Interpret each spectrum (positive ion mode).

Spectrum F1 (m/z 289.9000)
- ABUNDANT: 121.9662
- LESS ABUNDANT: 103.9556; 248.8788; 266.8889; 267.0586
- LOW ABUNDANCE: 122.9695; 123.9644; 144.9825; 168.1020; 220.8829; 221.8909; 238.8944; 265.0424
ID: Likely inorganic or metal-containing ion. RT = 164 s

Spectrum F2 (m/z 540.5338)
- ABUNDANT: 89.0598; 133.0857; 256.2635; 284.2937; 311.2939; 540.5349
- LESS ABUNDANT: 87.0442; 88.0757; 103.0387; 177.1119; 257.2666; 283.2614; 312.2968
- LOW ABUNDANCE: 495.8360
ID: Best ion formula, uncertain: C34H70NO3+. RT = 150 s.
Peak formulas, by exact mass: m/z 87.0442 C4H7O2+; m/z 88.0757 C4H10NO+; m/z 103.0387 C4H7O3+; m/z 256.2635 C16H34NO+; m/z 284.2937 C18H38NO+; m/z 311.2939 C20H39O2+; m/z 540.5349 precursor

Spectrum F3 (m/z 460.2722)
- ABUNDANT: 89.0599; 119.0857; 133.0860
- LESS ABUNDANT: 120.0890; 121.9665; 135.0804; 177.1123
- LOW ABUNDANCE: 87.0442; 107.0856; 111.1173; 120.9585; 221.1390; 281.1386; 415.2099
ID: Formula candidates: C23H42NO6S+ (score 0.50, explains 87%). Assuming C23H42NO6S+: fragments: 135.0804 C9H11O+, 120.9585 C2HO4S+, 119.0857 C9H11+, 107.0856 C8H11+, 87.0442 C4H7O2+. RT = 164 s

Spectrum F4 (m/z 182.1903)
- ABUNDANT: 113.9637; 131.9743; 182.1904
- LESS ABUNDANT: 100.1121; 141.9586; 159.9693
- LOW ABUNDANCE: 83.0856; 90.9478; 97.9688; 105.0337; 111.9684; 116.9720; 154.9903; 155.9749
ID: The ion is C12H24N+. Much of the strong signal is not assigned to this ion. RT = 148 s

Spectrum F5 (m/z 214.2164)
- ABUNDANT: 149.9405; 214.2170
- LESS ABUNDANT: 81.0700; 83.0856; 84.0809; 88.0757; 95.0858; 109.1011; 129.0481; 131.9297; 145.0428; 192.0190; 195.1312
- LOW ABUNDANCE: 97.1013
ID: Best ion formula, uncertain: C13H28NO+. RT = 154 s

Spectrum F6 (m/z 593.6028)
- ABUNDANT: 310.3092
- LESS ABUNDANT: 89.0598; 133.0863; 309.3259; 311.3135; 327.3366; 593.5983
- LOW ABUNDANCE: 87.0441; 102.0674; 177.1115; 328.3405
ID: [M+H]+ of C38H76N2O2; a weak lead is CCCCCCCCCCCCCCCCCC(=O)NCCNC(=O)CCCCCCCCCCCCCCCCC or something close to it. RT = 163 s.
Candidates for C38H76N2O2 [M+H]+, with the chance of each: CCCCCCCCCCCCCCCCCC(=O)NCCNC(=O)CCCCCCCCCCCCCCCCC 43%; none of these 57%
Peak formulas, by exact mass: m/z 87.0441 C4H7O2+; m/z 309.3259 C20H41N2+; m/z 310.3092 C20H40NO+; m/z 327.3366 C20H43N2O+; m/z 593.5983 precursor

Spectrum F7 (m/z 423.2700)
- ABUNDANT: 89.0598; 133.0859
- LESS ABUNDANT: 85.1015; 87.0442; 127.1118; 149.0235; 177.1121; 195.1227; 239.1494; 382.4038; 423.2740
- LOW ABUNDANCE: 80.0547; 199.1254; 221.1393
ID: Formula candidates: C19H39N2O8+ (score 0.15, explains 80%). RT = 159 s

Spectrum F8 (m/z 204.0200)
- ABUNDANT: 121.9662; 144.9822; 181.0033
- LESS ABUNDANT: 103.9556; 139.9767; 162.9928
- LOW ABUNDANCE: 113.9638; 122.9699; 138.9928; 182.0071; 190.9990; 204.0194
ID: Likely metal adduct ion. RT = 169 s

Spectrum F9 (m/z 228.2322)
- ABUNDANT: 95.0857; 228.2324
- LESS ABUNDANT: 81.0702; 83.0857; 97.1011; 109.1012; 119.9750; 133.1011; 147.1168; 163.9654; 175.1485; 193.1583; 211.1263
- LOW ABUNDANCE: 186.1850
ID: Likely formula C14H29NO ([M+H]+, ion C14H30NO+). RT = 160 s

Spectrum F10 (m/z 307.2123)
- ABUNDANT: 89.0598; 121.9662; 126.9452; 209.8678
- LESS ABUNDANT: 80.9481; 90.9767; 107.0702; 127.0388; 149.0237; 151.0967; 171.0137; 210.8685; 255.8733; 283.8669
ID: No confident match or formula. RT = 151 s

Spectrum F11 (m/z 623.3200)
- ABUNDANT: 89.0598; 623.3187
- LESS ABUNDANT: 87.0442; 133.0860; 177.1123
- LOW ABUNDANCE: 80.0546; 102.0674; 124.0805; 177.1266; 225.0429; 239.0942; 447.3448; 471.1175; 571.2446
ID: Unassigned. RT = 147 s

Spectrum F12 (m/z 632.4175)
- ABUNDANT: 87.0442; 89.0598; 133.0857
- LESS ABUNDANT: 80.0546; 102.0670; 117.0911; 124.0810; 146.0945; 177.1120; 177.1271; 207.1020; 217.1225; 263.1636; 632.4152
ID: Formula candidates: C36H58NO8+ (score 0.19, explains 77%); C33H62NO8S+ (score 0.08, explains 77%). RT = 155 s

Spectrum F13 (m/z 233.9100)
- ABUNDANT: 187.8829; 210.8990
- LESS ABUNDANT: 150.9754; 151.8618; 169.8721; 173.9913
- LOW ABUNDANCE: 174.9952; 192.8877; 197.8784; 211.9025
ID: Likely inorganic or metal-containing ion. RT = 167 s

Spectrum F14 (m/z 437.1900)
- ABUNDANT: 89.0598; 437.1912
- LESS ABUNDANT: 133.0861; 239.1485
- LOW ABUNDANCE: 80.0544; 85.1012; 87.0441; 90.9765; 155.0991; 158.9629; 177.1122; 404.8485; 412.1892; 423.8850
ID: Unknown. RT = 146 s

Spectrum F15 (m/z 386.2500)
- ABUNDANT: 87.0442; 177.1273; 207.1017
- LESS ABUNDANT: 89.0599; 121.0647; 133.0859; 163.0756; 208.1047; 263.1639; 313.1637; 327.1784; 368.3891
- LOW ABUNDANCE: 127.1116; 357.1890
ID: Losses from the precursor: C3H9N to 327.1784. RT = 156 s

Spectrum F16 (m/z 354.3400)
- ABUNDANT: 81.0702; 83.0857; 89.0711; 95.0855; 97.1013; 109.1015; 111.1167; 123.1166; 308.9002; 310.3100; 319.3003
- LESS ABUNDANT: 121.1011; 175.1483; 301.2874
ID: Not annotated. RT = 160 s

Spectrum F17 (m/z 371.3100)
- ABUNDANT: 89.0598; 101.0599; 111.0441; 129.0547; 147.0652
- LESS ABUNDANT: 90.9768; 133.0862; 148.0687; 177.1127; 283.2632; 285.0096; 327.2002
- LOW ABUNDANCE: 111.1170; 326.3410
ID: Unknown. RT = 148 s

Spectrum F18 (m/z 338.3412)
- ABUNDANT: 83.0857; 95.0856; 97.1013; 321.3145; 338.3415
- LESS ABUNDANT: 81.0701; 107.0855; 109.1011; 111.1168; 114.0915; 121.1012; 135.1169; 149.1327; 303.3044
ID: Likely formula C22H43NO ([M+H]+, ion C22H44NO+). RT = 165 s.
Peak formulas, by exact mass: m/z 81.0701 C6H9+; m/z 83.0857 C6H11+; m/z 95.0856 C7H11+; m/z 97.1013 C7H13+; m/z 107.0855 C8H11+; m/z 109.1011 C8H13+; m/z 111.1168 C8H15+; m/z 114.0915 C6H12NO+; m/z 121.1012 C9H13+; m/z 135.1169 C10H15+; m/z 149.1327 C11H17+; m/z 303.3044 C22H39+ loss of H2O + NH3; m/z 321.3145 C22H41O+ loss of NH3; m/z 338.3415 precursor

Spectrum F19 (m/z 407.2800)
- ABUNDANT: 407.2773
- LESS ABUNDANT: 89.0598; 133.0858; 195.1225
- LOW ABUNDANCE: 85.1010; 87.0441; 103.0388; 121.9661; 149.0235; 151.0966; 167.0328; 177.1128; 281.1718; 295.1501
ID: Formula candidates: C24H39O5+ (score 0.56, explains 70%). The first would be C24H38O5 as [M+H]+. Assuming C24H39O5+: fragments: 195.1225 C8H19O5+, 151.0966 C6H15O4+, 149.0235 C8H5O3+, 103.0388 C4H7O3+, 87.0441 C4H7O2+, 85.1010 C6H13+. RT = 155 s

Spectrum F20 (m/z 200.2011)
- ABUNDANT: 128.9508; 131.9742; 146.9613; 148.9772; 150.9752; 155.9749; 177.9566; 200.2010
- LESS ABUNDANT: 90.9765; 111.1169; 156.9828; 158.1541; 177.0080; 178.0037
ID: Best ion formula, uncertain: C12H26NO+. Much of the strong signal is not assigned to this ion. RT = 147 s

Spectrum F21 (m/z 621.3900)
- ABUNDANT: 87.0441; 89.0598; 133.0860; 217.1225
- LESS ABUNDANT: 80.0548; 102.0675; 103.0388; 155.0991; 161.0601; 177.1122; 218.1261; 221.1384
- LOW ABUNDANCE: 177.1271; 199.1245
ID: Unknown. RT = 153 s

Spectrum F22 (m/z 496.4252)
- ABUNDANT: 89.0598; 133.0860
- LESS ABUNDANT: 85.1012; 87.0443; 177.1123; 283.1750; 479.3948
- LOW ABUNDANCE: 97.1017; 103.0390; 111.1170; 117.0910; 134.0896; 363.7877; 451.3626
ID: No confident match or formula. RT = 162 s

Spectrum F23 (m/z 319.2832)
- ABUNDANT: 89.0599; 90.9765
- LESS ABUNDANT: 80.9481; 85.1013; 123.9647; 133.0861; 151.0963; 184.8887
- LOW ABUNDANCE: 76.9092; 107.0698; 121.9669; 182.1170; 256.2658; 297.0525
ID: [M+H]+ of C18H38O4; probably Triethylene Glycol Monododecyl Ether, CCCCCCCCCCCCOCCOCCOCCO or a near isomer. Class: Organooxygen compounds. RT = 150 s.
Candidates for C18H38O4 [M+H]+, with the chance of each: Triethylene Glycol Monododecyl Ether, CCCCCCCCCCCCOCCOCCOCCO 33%; none of these 67%
Peak formulas, by exact mass: m/z 85.1013 C6H13+; m/z 107.0698 C4H11O3+; m/z 151.0963 C6H15O4+

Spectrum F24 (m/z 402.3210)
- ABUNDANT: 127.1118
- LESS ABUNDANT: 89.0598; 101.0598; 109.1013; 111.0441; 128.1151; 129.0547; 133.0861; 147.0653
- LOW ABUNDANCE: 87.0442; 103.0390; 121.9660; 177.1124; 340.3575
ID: Likely formula C22H40O5 ([M+NH4]+, ion C22H44NO5+). RT = 158 s.
Peak formulas, by exact mass: m/z 87.0442 C4H7O2+; m/z 101.0598 C5H9O2+; m/z 109.1013 C8H13+; m/z 111.0441 C6H7O2+; m/z 127.1118 C8H15O+; m/z 129.0547 C6H9O3+; m/z 147.0653 C6H11O4+

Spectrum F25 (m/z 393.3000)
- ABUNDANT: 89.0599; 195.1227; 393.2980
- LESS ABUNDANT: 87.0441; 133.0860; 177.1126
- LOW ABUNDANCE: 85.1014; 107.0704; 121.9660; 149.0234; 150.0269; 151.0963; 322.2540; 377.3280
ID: Tentatively Di(2-ethylhexyl) adipate, CCCCC(CC)COC(=O)CCCCC(=O)OCC(CC)CCCC (C22H42O4, [M+Na]+). Another ion of the same compound would help confirm this. RT = 163 s.
Peak formulas, by exact mass: m/z 85.1014 C6H13+; m/z 87.0441 C4H7O2+; m/z 107.0704 C4H11O3+; m/z 151.0963 C6H15O4+; m/z 393.2980 precursor

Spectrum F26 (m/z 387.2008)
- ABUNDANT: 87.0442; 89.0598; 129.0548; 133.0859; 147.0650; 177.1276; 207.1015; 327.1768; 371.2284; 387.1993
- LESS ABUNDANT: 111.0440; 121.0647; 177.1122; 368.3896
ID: Best ion formula, uncertain: C19H31O8+. The call may need more than this one scan. RT = 143 s.
Peak formulas, by exact mass: m/z 87.0442 C4H7O2+; m/z 89.0598 C4H9O2+; m/z 111.0440 C6H7O2+; m/z 121.0647 C8H9O+; m/z 129.0548 C6H9O3+; m/z 133.0859 C6H13O3+; m/z 147.0650 C6H11O4+; m/z 177.1122 C8H17O4+; m/z 177.1276 C12H17O+; m/z 207.1015 C12H15O3+; m/z 387.1993 precursor

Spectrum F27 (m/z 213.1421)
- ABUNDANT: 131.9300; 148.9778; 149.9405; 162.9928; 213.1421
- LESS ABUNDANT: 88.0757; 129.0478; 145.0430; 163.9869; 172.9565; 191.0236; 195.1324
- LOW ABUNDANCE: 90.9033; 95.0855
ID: Losses from the precursor: H2O to 195.1324. RT = 144 s

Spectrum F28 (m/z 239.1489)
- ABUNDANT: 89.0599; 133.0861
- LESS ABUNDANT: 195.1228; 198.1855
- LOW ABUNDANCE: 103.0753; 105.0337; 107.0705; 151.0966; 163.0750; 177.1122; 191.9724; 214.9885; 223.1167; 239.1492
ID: Likely pentaethylene glycol, OCCOCCOCCOCCOCCO (C10H22O6, [M+H]+). Class: Organooxygen compounds. RT = 159 s.
Candidates for C10H22O6 [M+H]+, with the chance of each: pentaethylene glycol, OCCOCCOCCOCCOCCO 75%; none of these 25%
Peak formulas, by exact mass: m/z 89.0599 C4H9O2+ from *CCOCCO; m/z 103.0753 C5H11O2+; m/z 105.0337 C7H5O+; m/z 133.0861 C6H13O3+ from *CCOCCOCCO; m/z 151.0966 C6H15O4+ from *OCCOCCOCCO; m/z 177.1122 C8H17O4+ from *CCOCCOCCOCCO; m/z 195.1228 C8H19O5+ loss of C2H4O; m/z 223.1167 C9H19O6+ loss of CH4; m/z 239.1492 precursor

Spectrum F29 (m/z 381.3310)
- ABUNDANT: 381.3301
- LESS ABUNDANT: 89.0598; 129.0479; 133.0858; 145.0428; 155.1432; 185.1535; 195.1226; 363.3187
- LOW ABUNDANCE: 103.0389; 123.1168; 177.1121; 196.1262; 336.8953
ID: No annotation. RT = 146 s

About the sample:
MS platform: Q Exactive
Run type: blank
Title: ONR RatStudy
